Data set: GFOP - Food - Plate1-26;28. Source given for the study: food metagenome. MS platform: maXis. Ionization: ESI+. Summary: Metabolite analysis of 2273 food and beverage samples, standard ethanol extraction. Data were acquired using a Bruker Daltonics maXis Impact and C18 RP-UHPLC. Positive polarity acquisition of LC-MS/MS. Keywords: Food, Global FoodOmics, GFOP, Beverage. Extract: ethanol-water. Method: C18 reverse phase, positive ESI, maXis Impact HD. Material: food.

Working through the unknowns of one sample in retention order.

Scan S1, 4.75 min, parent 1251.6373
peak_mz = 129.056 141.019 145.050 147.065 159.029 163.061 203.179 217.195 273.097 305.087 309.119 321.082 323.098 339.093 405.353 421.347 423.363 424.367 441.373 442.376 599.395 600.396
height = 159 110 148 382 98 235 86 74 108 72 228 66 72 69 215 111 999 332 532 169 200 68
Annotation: Tentatively CC1OC(OC2C(OC3C(OC4C(O)C(C(=O)O)OC(OC5CCC6(C)C(CCC7(C)C6CC=C6C8CC(C)(C)CCC8(CO)C(O)CC67C)C5(C)C)C4OC4OC(CO)C(O)C(O)C4O)OC(CO)C(O)C3O)OC(C)C(O)C2O)C(O)C(O)C1O or a related isomer (C60H98O27, [M+H]+).
Peak assignments: 129.056 C6H9O3+; 141.019 C6H5O4+; 145.050 C6H9O4+; 147.065 C6H11O4+; 159.029 C6H7O5+; 163.061 C6H11O5+; 203.179 C15H23+; 217.195 C16H25+; 273.097 C12H17O7+; 305.087 C12H17O9+; 309.119 C12H21O9+; 321.082 C12H17O10+; 323.098 C12H19O10+; 339.093 C12H19O11+; 405.353 C30H45+; 421.347 C30H45O+; 423.363 C30H47O+; 441.373 C30H49O2+

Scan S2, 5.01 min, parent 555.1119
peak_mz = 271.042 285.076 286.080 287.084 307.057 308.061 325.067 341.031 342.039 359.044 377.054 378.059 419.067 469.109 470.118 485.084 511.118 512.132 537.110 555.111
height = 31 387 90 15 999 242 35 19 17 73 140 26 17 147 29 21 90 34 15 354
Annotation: [M+Na]+ of C25H24O13; probably Biochanin A 7-(6-malonylglucoside), COc1ccc(-c2coc3cc(OC4OC(COC(=O)CC(=O)O)C(O)C(O)C4O)cc(O)c3c2=O)cc1 or a near isomer.
Peak assignments: 285.076 C16H13O5+; 307.057 C16H12NaO5+; 555.111 C25H24NaO13+ precursor
Possible structures for C25H24O13 [M+Na]+ (probability): Biochanin A 7-(6-malonylglucoside), COc1ccc(-c2coc3cc(OC4OC(COC(=O)CC(=O)O)C(O)C(O)C4O)cc(O)c3c2=O)cc1, p=0.07; COc1ccc(-c2cc(=O)c3c(O)cc(OC4OC(COC(=O)CC(=O)O)C(O)C(O)C4O)cc3o2)cc1, p=0.06; something else, p=0.87

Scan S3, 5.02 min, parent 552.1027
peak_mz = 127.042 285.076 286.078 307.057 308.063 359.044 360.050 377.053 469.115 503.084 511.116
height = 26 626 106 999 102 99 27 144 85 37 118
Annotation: Tentative formulas, best first: C25H24NNaO10P+, score 0.12.

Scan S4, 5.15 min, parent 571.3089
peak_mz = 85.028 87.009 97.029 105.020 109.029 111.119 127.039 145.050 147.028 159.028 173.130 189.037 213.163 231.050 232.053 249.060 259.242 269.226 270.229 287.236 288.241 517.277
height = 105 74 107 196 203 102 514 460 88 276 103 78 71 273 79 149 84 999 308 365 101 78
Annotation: Best ion formula, uncertain: C29H47O11+. Class: Prenol lipids.
Peak assignments: 85.028 C4H5O2+; 97.029 C5H5O2+; 109.029 C6H5O2+; 127.039 C6H7O3+; 145.050 C6H9O4+; 159.028 C6H7O5+; 231.050 C9H11O7+; 249.060 C9H13O8+; 259.242 C19H31+; 269.226 C20H29+

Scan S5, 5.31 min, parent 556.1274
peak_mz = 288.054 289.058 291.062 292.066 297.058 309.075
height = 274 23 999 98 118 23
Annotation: Tentative formulas, best first: C27H26NO10S+, score 0.23.

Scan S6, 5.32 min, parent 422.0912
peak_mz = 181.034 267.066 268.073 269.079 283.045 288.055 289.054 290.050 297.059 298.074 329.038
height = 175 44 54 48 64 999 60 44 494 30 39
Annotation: Tentative formulas, best first: C19H20NO8S+, score 0.36.

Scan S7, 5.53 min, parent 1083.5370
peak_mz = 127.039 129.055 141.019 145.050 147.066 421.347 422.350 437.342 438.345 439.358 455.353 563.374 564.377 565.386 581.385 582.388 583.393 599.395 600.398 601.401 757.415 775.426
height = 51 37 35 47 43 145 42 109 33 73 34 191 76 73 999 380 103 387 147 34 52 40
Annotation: Best ion formula, uncertain: C54H83O22+. Much of the strong signal is not assigned to this ion.

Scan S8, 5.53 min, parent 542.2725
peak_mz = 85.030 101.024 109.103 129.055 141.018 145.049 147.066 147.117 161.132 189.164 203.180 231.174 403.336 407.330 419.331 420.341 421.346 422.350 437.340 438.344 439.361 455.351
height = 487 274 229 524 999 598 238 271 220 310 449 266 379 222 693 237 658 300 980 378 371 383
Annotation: By mass alone: 147.117 C11H15+, 147.066 C7H7N4+, 129.055 C6H9O3+.
